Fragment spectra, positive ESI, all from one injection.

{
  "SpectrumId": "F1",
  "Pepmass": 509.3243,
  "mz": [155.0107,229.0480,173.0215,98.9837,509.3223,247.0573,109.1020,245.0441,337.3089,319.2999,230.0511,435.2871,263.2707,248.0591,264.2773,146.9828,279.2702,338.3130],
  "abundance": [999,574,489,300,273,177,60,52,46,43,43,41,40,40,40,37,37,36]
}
Tentatively the lipid LPG O-19:2 (C25H49O8P, [M+H]+). (p = 0.64). Retention 8.3 min.
Peaks: 98.9837: H4O4P+; 109.1020: C8H13+; 155.0107: C3H8O5P+; 173.0215: C3H10O6P+; 247.0573: C6H16O8P+; 319.2999: C22H39O+ loss of C3H11O7P; 337.3089: C22H41O2+ loss of C3H9O6P; 435.2871: C22H44O6P+ loss of C3H6O2; 509.3223: precursor

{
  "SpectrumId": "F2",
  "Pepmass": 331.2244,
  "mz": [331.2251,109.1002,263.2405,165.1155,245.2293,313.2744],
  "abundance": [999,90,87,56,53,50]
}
Tentative composition C19H32NaO3+. Another ion of the same compound would help confirm this. Retention 8.9 min.

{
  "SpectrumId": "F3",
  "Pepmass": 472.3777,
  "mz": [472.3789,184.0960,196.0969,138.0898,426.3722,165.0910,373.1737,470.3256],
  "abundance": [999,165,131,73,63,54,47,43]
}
Tentative composition C30H50NO3+. (p = 0.50). Retention 8.3 min.
Peaks: 165.0910: C10H13O2+; 184.0960: C9H14NO3+; 196.0969: C10H14NO3+; 426.3722: C29H48NO+ loss of CH2O2; 472.3789: precursor

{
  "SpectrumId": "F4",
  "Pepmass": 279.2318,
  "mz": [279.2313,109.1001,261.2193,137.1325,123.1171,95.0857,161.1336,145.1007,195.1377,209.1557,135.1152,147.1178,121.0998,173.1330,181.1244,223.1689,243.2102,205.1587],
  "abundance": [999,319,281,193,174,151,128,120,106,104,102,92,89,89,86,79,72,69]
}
Composition C18H31O2+; not identified further. Retention 8.9 min.

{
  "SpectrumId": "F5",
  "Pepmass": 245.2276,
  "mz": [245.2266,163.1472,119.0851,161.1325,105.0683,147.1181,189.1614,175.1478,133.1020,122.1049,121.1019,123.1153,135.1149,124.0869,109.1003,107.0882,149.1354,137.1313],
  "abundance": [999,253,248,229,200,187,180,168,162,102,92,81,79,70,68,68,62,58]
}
Tentative composition C18H29+. A better scan would help confirm this. Retention 8.7 min.

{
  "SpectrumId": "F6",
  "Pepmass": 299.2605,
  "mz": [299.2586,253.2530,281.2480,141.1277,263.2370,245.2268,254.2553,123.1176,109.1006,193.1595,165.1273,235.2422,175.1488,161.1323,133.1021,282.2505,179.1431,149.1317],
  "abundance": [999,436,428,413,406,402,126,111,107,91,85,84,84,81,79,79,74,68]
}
Ion C18H35O3+, likely [M+H]+ of C18H34O3; structure open. (p = 0.87). Retention 8.4 min.
Ranked candidates for C18H34O3 [M+H]+: 10-Oxooctadecanoic acid, CCCCCCCCC(=O)CCCCCCCCC(=O)O 0.23; FA 18:1+1O, CCCCCCCCC1OC1CCCCCCCC(=O)O 0.05; none of these 0.72
Peaks: 109.1006: C8H13+ loss of C10H22O3; 123.1176: C9H15+ loss of C9H20O3; 133.1021: C10H13+ loss of C8H22O3; 141.1277: C9H17O+ loss of C9H18O2; 149.1317: C11H17+ loss of C7H18O3; 161.1323: C12H17+ loss of C6H18O3; 235.2422: C17H31+ loss of CH2O2 + H2O; 245.2268: C18H29+ loss of 3 H2O; 253.2530: C17H33O+ loss of CH2O2; 263.2370: C18H31O+ loss of 2 H2O; 281.2480: C18H33O2+ loss of H2O; 299.2586: precursor

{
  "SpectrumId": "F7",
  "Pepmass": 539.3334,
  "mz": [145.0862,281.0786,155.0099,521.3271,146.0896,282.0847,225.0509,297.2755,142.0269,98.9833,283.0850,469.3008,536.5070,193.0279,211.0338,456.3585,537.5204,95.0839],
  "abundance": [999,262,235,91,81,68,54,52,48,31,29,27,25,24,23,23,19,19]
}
Tentative composition C26H52O9P+. Retention 8.9 min.
Peaks: 145.0862: C7H13O3+; 155.0099: C3H8O5P+; 225.0509: C7H14O6P+; 281.0786: C10H18O7P+; 521.3271: C26H50O8P+ loss of H2O

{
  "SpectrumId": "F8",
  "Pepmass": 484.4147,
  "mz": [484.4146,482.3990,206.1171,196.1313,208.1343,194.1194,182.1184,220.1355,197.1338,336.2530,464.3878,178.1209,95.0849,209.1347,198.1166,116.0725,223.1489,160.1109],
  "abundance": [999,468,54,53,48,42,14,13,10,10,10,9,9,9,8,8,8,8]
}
Tentative formulas, best first: C32H54NO2+, score 0.84. The first would be C32H53NO2 as [M+H]+. Under C32H54NO2+: main product ions: 208.1343 C12H18NO2+, 206.1171 C12H16NO2+. Retention 8.9 min.

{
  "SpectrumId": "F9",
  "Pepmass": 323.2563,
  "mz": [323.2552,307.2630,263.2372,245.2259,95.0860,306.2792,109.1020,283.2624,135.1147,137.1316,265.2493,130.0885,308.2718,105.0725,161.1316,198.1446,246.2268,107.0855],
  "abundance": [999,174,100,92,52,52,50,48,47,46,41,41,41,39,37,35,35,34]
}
Fragments with one fitting formula: 109.1020 C8H13+, 107.0855 C8H11+, 95.0860 C7H11+. Retention 8.1 min.

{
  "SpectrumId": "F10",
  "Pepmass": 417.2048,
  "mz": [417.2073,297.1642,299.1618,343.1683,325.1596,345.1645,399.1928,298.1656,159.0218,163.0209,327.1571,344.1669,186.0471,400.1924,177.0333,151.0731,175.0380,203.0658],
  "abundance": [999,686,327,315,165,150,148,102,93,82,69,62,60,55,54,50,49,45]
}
Tentative formulas, best first: C19H33N2O6S+, score 0.43. Neutral losses: H2O to 399.1928. Retention 8.6 min.

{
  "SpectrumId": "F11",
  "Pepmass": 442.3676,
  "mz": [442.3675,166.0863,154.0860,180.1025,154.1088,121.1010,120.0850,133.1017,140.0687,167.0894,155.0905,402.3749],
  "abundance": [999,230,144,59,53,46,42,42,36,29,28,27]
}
Tentative formulas, best first: C29H48NO2+, score 0.71. The first would be C29H47NO2 as [M+H]+. Under C29H48NO2+: fragment formulas: 180.1025 C10H14NO2+, 166.0863 C9H12NO2+, 154.0860 C8H12NO2+, 133.1017 C10H13+, 121.1010 C9H13+. Retention 8.7 min.

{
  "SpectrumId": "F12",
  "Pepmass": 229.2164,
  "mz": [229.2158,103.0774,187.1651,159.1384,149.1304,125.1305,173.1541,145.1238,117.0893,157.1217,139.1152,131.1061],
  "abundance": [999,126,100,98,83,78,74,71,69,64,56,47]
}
Ion C14H29O2+, likely [M+H]+ of C14H28O2; structure open. Retention 8.9 min.

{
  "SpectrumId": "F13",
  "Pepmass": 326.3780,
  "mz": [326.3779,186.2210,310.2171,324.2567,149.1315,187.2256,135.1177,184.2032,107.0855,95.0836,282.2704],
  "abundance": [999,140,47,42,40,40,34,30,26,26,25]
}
Tentatively Didecyl-dimethylammonium, CCCCCCCCCC[N+](C)(C)CCCCCCCCCC or a related isomer (C22H48N, [M]+). Retention 8.4 min.

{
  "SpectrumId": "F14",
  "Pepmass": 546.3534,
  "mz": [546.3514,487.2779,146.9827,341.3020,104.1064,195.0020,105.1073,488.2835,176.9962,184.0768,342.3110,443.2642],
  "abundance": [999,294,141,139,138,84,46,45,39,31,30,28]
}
Tentatively the lipid LPC 18:0 (C26H54NO7P, [M+Na]+). (p = 0.53). Retention 8.0 min.
Peaks: 104.1064: C5H14NO+; 146.9827: C2H5NaO4P+; 184.0768: C12H10NO+; 195.0020: C3H9NaO6P+; 487.2779: C23H45NaO7P+ loss of C3H9N; 546.3514: precursor

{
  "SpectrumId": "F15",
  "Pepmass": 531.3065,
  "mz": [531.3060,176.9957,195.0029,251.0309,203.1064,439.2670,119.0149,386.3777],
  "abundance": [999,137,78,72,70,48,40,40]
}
Tentative composition C25H49NaO8P+. (p = 0.50). Retention 8.3 min.
Peaks: 195.0029: C3H9NaO6P+; 203.1064: C13H15O2+; 531.3060: precursor

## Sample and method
Sample origin: Homo sapiens
Acquired on: maXis
Study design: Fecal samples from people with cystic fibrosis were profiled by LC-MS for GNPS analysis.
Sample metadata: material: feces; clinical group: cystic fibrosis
Study: CF Fecal study
